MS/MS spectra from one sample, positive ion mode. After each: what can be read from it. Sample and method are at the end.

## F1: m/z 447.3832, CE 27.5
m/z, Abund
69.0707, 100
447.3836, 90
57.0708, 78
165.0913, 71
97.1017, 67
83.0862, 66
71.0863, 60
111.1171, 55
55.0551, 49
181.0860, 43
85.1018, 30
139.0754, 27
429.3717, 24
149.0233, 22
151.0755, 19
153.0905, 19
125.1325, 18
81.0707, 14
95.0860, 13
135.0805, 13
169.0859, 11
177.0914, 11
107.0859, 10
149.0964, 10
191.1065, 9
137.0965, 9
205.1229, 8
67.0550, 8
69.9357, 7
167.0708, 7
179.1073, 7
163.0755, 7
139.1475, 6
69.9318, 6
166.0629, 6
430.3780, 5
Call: Likely formula C29H50O3 ([M+H]+, ion C29H51O3+). Class: Prenol lipids. Confidence 0.72.
Peak assignments: 55.0551 = C4H7+ | 57.0708 = C4H9+ | 67.0550 = C5H7+ | 69.0707 = C5H9+ | 71.0863 = C5H11+ | 81.0707 = C6H9+ | 83.0862 = C6H11+ | 85.1018 = C6H13+ | 95.0860 = C7H11+ | 97.1017 = C7H13+ | 107.0859 = C8H11+ | 111.1171 = C8H15+ | 125.1325 = C9H17+ | 135.0805 = C9H11O+ | 137.0965 = C9H13O+ | 139.0754 = C8H11O2+ | 139.1475 = C10H19+ | 149.0964 = C10H13O+ | 151.0755 = C9H11O2+ | 153.0905 = C9H13O2+ | 163.0755 = C10H11O2+ | 165.0913 = C10H13O2+ | 167.0708 = C9H11O3+ | 169.0859 = C9H13O3+ | 177.0914 = C11H13O2+ | 179.1073 = C11H15O2+ | 181.0860 = C10H13O3+ | 191.1065 = C12H15O2+ | 205.1229 = C13H17O2+ | 447.3836 = C29H51O3+ (precursor)
Ranked candidates for C29H50O3 [M+H]+: Tocopherylquinone, CC1=C(C)C(=O)C(CCC(C)(O)CCCC(C)CCCC(C)CCCC(C)C)=C(C)C1=O: 30% | Cc1c(O)c(C)c2c(c1CO)OC(C)(CCCC(C)CCCC(C)CCCC(C)C)CC2: 16% | CC1=C(C)C2(O)OC(C)(CCCC(C)CCCC(C)CCCC(C)C)CCC2=C(C)C1=O: 10% | CC1=C(C)C2=C(CCC(C)(CCCC(C)CCCC(C)CCCC(C)C)O2)C(C)(O)C1=O: 7% | Cc1c(C)c2c(c(C)c1OO)CCC(C)(CCCC(C)CCCC(C)CCCC(C)C)O2: 6% | not listed: 31%

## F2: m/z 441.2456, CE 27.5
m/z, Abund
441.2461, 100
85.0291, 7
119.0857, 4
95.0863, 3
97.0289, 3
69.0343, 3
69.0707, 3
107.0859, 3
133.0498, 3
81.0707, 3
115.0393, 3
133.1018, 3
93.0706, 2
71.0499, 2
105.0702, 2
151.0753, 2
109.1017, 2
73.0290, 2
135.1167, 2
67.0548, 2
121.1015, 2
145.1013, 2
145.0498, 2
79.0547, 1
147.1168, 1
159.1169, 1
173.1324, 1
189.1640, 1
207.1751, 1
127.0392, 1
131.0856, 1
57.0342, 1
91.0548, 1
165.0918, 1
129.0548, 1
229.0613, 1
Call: Low-mass fragments fit 173.1324 C13H17+, 165.0918 C10H13O2+, 159.1169 C12H15+, 147.1168 C11H15+, 145.1013 C11H13+, 145.0498 C6H9O4+, 135.1167 C10H15+, 133.1018 C10H13+, 133.0498 C5H9O4+, 131.0856 C10H11+, 129.0548 C6H9O3+, 127.0392 C6H7O3+, 121.1015 C9H13+, 119.0857 C9H11+, 115.0393 C5H7O3+, 109.1017 C8H13+, 107.0859 C8H11+, 105.0702 C8H9+, 97.0289 C5H5O2+, 91.0548 C7H7+, 85.0291 C4H5O2+, 79.0547 C6H7+, 73.0290 C3H5O2+, 67.0548 C5H7+. Often a marker: 91.0548 (benzyl or tropylium); isomers are possible.

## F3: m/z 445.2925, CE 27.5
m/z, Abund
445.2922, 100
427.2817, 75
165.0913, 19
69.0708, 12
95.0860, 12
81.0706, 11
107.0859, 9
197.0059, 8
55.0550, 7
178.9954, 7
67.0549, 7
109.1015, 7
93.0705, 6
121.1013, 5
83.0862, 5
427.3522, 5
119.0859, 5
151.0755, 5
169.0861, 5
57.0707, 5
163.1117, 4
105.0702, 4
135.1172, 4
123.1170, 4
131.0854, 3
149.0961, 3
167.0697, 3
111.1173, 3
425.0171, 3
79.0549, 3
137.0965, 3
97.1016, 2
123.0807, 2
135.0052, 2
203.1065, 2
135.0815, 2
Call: Ion formula probably C25H42NaO5+. Confidence 0.80.
Peak assignments: 55.0550 = C4H7+ | 57.0707 = C4H9+ | 67.0549 = C5H7+ | 69.0708 = C5H9+ | 81.0706 = C6H9+ | 83.0862 = C6H11+ | 93.0705 = C7H9+ | 95.0860 = C7H11+ | 105.0702 = C8H9+ | 107.0859 = C8H11+ | 109.1015 = C8H13+ | 119.0859 = C9H11+ | 121.1013 = C9H13+ | 123.1170 = C9H15+ | 131.0854 = C10H11+ | 135.1172 = C10H15+ | 149.0961 = C10H13O+ | 151.0755 = C9H11O2+ | 163.1117 = C11H15O+ | 165.0913 = C10H13O2+ | 167.0697 = C9H11O3+ | 169.0861 = C9H13O3+ | 178.9954 = C6H4NaO5+ | 427.2817 = C25H40NaO4+ (H2O lost) | 445.2922 = C25H42NaO5+ (precursor)

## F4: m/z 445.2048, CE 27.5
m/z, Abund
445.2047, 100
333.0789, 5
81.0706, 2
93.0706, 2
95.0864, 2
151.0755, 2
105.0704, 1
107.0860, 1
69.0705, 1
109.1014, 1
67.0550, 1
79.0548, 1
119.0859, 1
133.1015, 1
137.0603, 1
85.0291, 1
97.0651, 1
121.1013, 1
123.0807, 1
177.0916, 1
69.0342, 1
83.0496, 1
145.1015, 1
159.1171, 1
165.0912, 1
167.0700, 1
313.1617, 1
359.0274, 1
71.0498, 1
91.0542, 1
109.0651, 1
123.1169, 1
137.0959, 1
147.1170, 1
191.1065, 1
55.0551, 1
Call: Low-mass fragments fit 159.1171 C12H15+, 147.1170 C11H15+, 145.1015 C11H13+, 137.0959 C9H13O+, 137.0603 C8H9O2+, 133.1015 C10H13+, 123.1169 C9H15+, 123.0807 C8H11O+, 121.1013 C9H13+, 119.0859 C9H11+, 109.1014 C8H13+, 109.0651 C7H9O+, 107.0860 C8H11+, 105.0704 C8H9+, 97.0651 C6H9O+, 91.0542 C7H7+, 85.0291 C4H5O2+, 83.0496 C5H7O+, 79.0548 C6H7+, 71.0498 C4H7O+.

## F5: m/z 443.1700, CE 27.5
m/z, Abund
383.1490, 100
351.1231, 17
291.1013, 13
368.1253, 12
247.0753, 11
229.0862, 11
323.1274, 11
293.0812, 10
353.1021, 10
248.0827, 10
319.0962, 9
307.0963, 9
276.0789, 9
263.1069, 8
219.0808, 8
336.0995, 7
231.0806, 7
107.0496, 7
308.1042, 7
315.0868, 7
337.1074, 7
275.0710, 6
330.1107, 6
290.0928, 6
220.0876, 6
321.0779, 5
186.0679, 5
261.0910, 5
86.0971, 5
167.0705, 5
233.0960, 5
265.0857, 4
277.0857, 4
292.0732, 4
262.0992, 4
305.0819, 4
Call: Likely formula C24H26O8 ([M+H]+, ion C24H27O8+). Confidence 0.71.
Peak assignments: 107.0496 = C7H7O+ | 167.0705 = C9H11O3+ | 219.0808 = C16H11O+ | 229.0862 = C14H13O3+ | 231.0806 = C17H11O+ | 233.0960 = C17H13O+ | 247.0753 = C17H11O2+ | 261.0910 = C18H13O2+ | 263.1069 = C18H15O2+ | 265.0857 = C17H13O3+ | 277.0857 = C18H13O3+ | 291.1013 = C19H15O3+ | 293.0812 = C18H13O4+ | 307.0963 = C19H15O4+ | 315.0868 = C17H15O6+ | 337.1074 = C20H17O5+ | 351.1231 = C21H19O5+ (C3H8O3 lost) | 353.1021 = C20H17O6+ (C4H10O2 lost) | 368.1253 = C21H20O6+• | 383.1490 = C22H23O6+ (C2H4O2 lost)

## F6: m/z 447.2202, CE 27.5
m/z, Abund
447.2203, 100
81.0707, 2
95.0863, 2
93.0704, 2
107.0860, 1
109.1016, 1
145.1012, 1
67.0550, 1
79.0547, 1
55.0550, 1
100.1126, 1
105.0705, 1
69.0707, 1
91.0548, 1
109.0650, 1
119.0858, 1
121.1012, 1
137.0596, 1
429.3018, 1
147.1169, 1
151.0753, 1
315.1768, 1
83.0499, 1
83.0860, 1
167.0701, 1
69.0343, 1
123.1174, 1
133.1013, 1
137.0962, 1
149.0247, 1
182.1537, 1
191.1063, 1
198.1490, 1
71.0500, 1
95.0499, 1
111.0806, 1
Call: Low-mass fragments fit 147.1169 C11H15+, 145.1012 C11H13+, 137.0962 C9H13O+, 133.1013 C10H13+, 123.1174 C9H15+, 121.1012 C9H13+, 119.0858 C9H11+, 111.0806 C7H11O+, 109.1016 C8H13+, 109.0650 C7H9O+, 107.0860 C8H11+, 105.0705 C8H9+, 100.1126 C6H14N+, 93.0704 C7H9+, 91.0548 C7H7+, 83.0860 C6H11+, 79.0547 C6H7+. Often a marker: 91.0548 (benzyl or tropylium); isomers are possible.

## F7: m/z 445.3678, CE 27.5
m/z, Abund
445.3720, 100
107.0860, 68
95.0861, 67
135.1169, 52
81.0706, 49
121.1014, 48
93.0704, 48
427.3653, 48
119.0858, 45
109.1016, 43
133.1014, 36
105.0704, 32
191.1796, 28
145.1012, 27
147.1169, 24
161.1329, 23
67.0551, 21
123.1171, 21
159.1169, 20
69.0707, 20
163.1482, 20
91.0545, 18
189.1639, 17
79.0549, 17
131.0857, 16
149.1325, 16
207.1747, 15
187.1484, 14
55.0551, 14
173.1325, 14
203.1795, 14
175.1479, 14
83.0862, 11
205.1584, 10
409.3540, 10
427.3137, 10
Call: Tentative formulas, best first: C29H49O3+ 0.79. Under C29H49O3+: peaks explained: 207.1747 C14H23O+, 205.1584 C14H21O+, 203.1795 C15H23+, 191.1796 C14H23+, 189.1639 C14H21+, 187.1484 C14H19+, 175.1479 C13H19+, 173.1325 C13H17+, 163.1482 C12H19+, 161.1329 C12H17+, 159.1169 C12H15+, 149.1325 C11H17+, 147.1169 C11H15+, 145.1012 C11H13+, 135.1169 C10H15+, 133.1014 C10H13+, 131.0857 C10H11+, 123.1171 C9H15+, 121.1014 C9H13+, 119.0858 C9H11+, 109.1016 C8H13+, 107.0860 C8H11+, 105.0704 C8H9+, 95.0861 C7H11+, 93.0704 C7H9+, 91.0545 C7H7+, 83.0862 C6H11+, 81.0706 C6H9+, 79.0549 C6H7+, 69.0707 C5H9+, 67.0551 C5H7+, 55.0551 C4H7+.

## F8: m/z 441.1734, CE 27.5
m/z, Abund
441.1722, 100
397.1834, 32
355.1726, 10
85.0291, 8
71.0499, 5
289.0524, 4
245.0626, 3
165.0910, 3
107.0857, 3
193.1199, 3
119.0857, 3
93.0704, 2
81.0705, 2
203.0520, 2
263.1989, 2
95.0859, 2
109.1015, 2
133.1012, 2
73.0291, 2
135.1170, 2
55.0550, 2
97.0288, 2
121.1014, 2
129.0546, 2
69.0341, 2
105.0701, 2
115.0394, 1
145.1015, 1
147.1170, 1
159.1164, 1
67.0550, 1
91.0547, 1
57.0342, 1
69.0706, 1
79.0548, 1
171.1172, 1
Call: Mass differences fit CO2 to 397.1834, C3H2O3 to 355.1726. Low-mass fragments fit 135.1170 C10H15+, 133.1012 C10H13+, 129.0546 C6H9O3+, 121.1014 C9H13+, 119.0857 C9H11+, 109.1015 C8H13+, 107.0857 C8H11+, 105.0701 C8H9+, 97.0288 C5H5O2+, 95.0859 C7H11+, 93.0704 C7H9+, 81.0705 C6H9+, 69.0341 C4H5O+. Tentative formulas, best first: C19H30NaO10+ 0.30.

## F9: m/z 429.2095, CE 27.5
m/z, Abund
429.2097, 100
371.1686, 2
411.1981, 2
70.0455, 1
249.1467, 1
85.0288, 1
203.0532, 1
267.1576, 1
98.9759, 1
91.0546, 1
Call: Ion formula probably C19H34NaO9+. Confidence 0.79.
Peak assignments: 85.0288 = C4H5O2+ | 91.0546 = C7H7+ | 203.0532 = C6H12NaO6+ | 249.1467 = C13H22NaO3+ | 267.1576 = C13H24NaO4+ | 371.1686 = C16H28NaO8+ (C3H6O lost) | 429.2097 = C19H34NaO9+ (precursor)

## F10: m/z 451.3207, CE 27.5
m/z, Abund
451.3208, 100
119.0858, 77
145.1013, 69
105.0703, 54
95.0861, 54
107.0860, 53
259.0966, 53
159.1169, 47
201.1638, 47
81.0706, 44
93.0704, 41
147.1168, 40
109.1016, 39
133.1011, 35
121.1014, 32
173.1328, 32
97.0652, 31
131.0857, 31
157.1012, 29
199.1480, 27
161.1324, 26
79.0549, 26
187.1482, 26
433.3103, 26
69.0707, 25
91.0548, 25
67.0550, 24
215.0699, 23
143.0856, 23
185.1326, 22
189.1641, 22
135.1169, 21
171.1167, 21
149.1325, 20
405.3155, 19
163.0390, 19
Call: Mass differences fit H2O to 433.3103, CH2O2 to 405.3155. Low-mass fragments fit 173.1328 C13H17+, 171.1167 C13H15+, 161.1324 C12H17+, 159.1169 C12H15+, 157.1012 C12H13+, 149.1325 C11H17+, 147.1168 C11H15+, 145.1013 C11H13+, 143.0856 C11H11+, 135.1169 C10H15+, 133.1011 C10H13+, 131.0857 C10H11+, 121.1014 C9H13+, 119.0858 C9H11+, 109.1016 C8H13+, 107.0860 C8H11+, 105.0703 C8H9+, 97.0652 C6H9O+, 95.0861 C7H11+, 93.0704 C7H9+, 91.0548 C7H7+, 79.0549 C6H7+. Often a marker: 91.0548 (benzyl or tropylium); isomers are possible.

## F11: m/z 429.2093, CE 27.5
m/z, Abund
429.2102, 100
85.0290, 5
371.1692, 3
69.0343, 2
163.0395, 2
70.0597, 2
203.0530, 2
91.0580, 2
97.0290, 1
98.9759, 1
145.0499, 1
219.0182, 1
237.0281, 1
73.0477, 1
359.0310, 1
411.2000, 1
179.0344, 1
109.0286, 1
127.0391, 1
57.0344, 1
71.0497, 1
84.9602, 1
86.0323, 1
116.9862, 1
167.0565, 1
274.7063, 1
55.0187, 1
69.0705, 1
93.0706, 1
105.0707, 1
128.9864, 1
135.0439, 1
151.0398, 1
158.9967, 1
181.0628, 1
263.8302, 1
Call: Mass differences fit H2O to 411.2000. Low-mass fragments fit 167.0565 C6H7N4O2+, 145.0499 C6H9O4+, 127.0391 C6H7O3+, 109.0286 C6H5O2+, 97.0290 C5H5O2+, 85.0290 C4H5O2+, 71.0497 C4H7O+, 69.0705 C5H9+.

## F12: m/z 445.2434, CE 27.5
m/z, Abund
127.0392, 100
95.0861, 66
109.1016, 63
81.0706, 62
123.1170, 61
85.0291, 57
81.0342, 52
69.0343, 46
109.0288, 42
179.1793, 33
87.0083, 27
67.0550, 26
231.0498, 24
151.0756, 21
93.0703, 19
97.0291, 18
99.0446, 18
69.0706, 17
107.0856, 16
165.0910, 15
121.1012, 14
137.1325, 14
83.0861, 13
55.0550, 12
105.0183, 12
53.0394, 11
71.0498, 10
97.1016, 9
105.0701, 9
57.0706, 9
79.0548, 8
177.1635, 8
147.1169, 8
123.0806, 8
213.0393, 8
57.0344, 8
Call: Likely formula C22H36O9 ([M+H]+, ion C22H37O9+). Confidence 0.74.
Peak assignments: 53.0394 = C4H5+ | 55.0550 = C4H7+ | 57.0344 = C3H5O+ | 57.0706 = C4H9+ | 67.0550 = C5H7+ | 69.0343 = C4H5O+ | 69.0706 = C5H9+ | 71.0498 = C4H7O+ | 79.0548 = C6H7+ | 81.0342 = C5H5O+ | 81.0706 = C6H9+ | 83.0861 = C6H11+ | 85.0291 = C4H5O2+ | 87.0083 = C3H3O3+ | 93.0703 = C7H9+ | 95.0861 = C7H11+ | 97.0291 = C5H5O2+ | 97.1016 = C7H13+ | 99.0446 = C5H7O2+ | 105.0183 = C3H5O4+ | 105.0701 = C8H9+ | 107.0856 = C8H11+ | 109.0288 = C6H5O2+ | 109.1016 = C8H13+ | 121.1012 = C9H13+ | 123.0806 = C8H11O+ | 123.1170 = C9H15+ | 127.0392 = C6H7O3+ | 137.1325 = C10H17+ | 147.1169 = C11H15+ | 151.0756 = C9H11O2+ | 165.0910 = C10H13O2+ | 177.1635 = C13H21+ | 179.1793 = C13H23+ | 213.0393 = C9H9O6+ | 231.0498 = C9H11O7+

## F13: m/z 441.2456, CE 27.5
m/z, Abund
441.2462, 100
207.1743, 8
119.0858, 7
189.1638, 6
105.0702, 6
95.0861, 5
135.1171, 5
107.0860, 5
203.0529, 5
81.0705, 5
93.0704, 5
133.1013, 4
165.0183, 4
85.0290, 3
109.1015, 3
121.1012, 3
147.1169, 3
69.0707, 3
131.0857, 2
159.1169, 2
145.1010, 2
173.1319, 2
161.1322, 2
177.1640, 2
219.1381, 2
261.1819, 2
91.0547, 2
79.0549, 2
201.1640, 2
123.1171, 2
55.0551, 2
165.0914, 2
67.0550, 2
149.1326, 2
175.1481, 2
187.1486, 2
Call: Ion formula probably C21H38NaO8+. This spectrum alone may not be enough to confirm it. Confidence 0.59.
Peak assignments: 55.0551 = C4H7+ | 67.0550 = C5H7+ | 69.0707 = C5H9+ | 79.0549 = C6H7+ | 81.0705 = C6H9+ | 85.0290 = C4H5O2+ | 91.0547 = C7H7+ | 93.0704 = C7H9+ | 95.0861 = C7H11+ | 105.0702 = C8H9+ | 107.0860 = C8H11+ | 109.1015 = C8H13+ | 119.0858 = C9H11+ | 121.1012 = C9H13+ | 123.1171 = C9H15+ | 131.0857 = C10H11+ | 133.1013 = C10H13+ | 135.1171 = C10H15+ | 145.1010 = C11H13+ | 147.1169 = C11H15+ | 149.1326 = C11H17+ | 159.1169 = C12H15+ | 161.1322 = C12H17+ | 165.0183 = C8H5O4+ | 165.0914 = C10H13O2+ | 173.1319 = C13H17+ | 175.1481 = C13H19+ | 177.1640 = C13H21+ | 187.1486 = C14H19+ | 189.1638 = C14H21+ | 201.1640 = C15H21+ | 203.0529 = C6H12NaO6+ | 207.1743 = C14H23O+ | 219.1381 = C14H19O2+ | 441.2462 = C21H38NaO8+ (precursor)

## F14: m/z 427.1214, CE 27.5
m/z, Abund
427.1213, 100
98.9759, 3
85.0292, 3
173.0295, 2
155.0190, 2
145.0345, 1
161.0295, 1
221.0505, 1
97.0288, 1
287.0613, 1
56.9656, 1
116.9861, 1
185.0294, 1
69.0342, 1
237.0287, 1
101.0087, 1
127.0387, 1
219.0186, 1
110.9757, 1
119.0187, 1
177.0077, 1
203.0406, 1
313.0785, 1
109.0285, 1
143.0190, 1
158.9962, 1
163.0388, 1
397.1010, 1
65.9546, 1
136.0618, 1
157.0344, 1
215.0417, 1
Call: Low-mass fragments fit 136.0618 C5H6N5+, 109.0285 C6H5O2+, 97.0288 C5H5O2+. Often a marker: 136.0618 (protonated adenine); isomers are possible.

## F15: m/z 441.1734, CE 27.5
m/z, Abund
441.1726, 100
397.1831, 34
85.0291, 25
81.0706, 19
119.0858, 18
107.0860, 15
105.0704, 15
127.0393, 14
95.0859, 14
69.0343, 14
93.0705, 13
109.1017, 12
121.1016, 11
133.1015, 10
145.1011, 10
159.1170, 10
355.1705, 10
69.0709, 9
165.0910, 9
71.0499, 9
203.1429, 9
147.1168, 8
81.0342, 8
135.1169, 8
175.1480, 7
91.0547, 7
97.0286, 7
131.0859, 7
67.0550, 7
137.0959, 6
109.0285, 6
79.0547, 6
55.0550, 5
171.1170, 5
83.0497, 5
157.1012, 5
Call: Low-mass fragments fit 171.1170 C13H15+, 159.1170 C12H15+, 157.1012 C12H13+, 147.1168 C11H15+, 145.1011 C11H13+, 137.0959 C9H13O+, 135.1169 C10H15+, 133.1015 C10H13+, 131.0859 C10H11+, 127.0393 C6H7O3+, 121.1016 C9H13+, 119.0858 C9H11+, 109.1017 C8H13+, 109.0285 C6H5O2+, 107.0860 C8H11+, 105.0704 C8H9+, 97.0286 C5H5O2+, 95.0859 C7H11+, 93.0705 C7H9+, 91.0547 C7H7+, 83.0497 C5H7O+, 79.0547 C6H7+. Often a marker: 91.0547 (benzyl or tropylium); isomers are possible.

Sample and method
Species named by the depositors: Ilex latifolia
Instrument: Q Exactive
Project: Reference metabolome of Ilex latifolia, several tissues, redundant spectra removed
